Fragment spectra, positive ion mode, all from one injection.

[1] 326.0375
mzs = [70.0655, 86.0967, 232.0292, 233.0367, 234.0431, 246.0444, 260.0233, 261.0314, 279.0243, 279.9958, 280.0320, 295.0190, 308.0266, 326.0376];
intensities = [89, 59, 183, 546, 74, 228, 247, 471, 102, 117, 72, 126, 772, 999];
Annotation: Likely Urothion, CSc1c(C(O)CO)sc2nc3nc(N)[nH]c(=O)c3nc12 (C11H11N5O3S2, [M+H]+). Elutes at 68 s.
Annotated peaks: 70.0655 = C4H8N+; 232.0292 = C9H6N5OS+ (C2H6O2S lost); 233.0367 = C9H7N5OS+•; 246.0444 = C10H8N5OS+ (CH4O2S lost); 260.0233 = C10H6N5O2S+ (CH6OS lost); 261.0314 = C10H7N5O2S+•; 279.0243 = C10H9N5OS2+•; 279.9958 = C9H6N5O2S2+ (C2H6O lost); 280.0320 = C10H10N5OS2+ (CH2O2 lost); 295.0190 = C10H9N5O2S2+•; 308.0266 = C11H10N5O2S2+ (H2O lost); 326.0376 = C11H12N5O3S2+ (precursor)
Ranked candidates for C11H11N5O3S2 [M+H]+: Urothion, CSc1c(C(O)CO)sc2nc3nc(N)[nH]c(=O)c3nc12: 77%; something else: 23%

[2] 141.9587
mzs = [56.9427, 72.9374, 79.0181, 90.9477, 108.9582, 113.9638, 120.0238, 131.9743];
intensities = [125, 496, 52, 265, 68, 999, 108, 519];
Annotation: Reads as inorganic or metal-containing ion. Elutes at 68 s.

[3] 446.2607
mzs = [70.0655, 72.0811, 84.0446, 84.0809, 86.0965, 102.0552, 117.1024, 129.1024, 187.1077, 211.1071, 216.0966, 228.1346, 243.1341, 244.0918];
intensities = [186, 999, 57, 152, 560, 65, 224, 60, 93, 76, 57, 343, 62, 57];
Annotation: Likely formula C19H35N5O7 ([M+H]+, ion C19H36N5O7+). Elutes at 68 s.
Annotated peaks: 70.0655 = C4H8N+; 72.0811 = C4H10N+; 84.0446 = C4H6NO+; 84.0809 = C5H10N+; 86.0965 = C5H12N+; 102.0552 = C4H8NO2+; 117.1024 = C5H13N2O+; 129.1024 = C6H13N2O+; 187.1077 = C8H15N2O3+; 211.1071 = C10H15N2O3+; 228.1346 = C10H18N3O3+; 243.1341 = C11H19N2O4+; 244.0918 = C9H14N3O5+

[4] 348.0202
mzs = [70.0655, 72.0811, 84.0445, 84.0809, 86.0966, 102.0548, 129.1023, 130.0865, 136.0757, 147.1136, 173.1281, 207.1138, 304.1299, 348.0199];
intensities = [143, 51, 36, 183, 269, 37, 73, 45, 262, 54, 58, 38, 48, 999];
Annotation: Ion formula C11H11N5NaO3S2+; adduct and structure open. This ion alone may not settle the call. Elutes at 69 s.

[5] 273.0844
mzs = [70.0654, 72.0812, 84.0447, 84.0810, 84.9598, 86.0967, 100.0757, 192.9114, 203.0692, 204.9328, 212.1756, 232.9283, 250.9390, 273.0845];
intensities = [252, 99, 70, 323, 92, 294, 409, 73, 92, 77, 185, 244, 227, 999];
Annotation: Ion formula C12H14N2NaO4+; adduct and structure open. This ion alone may not settle the call. Elutes at 71 s.

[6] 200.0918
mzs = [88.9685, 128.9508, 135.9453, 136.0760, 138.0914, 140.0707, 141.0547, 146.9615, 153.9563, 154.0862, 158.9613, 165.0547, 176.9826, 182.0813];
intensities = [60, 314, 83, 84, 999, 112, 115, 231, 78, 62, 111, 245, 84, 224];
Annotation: Ion formula probably C9H14NO4+. This ion alone may not settle the call. Elutes at 72 s.
Annotated peaks: 136.0760 = C8H10NO+ (CH2O2 + H2O lost); 138.0914 = C8H12NO+ (CH2O3 lost); 140.0707 = C7H10NO2+ (C2H4O2 lost); 141.0547 = C7H9O3+ (C2H5NO lost); 154.0862 = C8H12NO2+ (CH2O2 lost); 165.0547 = C9H9O3+ (H2O + NH3 lost); 182.0813 = C9H12NO3+ (H2O lost)

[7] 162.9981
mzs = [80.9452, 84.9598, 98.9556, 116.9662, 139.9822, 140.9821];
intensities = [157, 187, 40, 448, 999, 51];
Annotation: Reads as inorganic or metal-containing ion. Elutes at 72 s.

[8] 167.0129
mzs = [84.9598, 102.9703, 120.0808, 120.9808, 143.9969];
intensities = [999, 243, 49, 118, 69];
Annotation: Reads as inorganic or metal-containing ion. Elutes at 73 s.
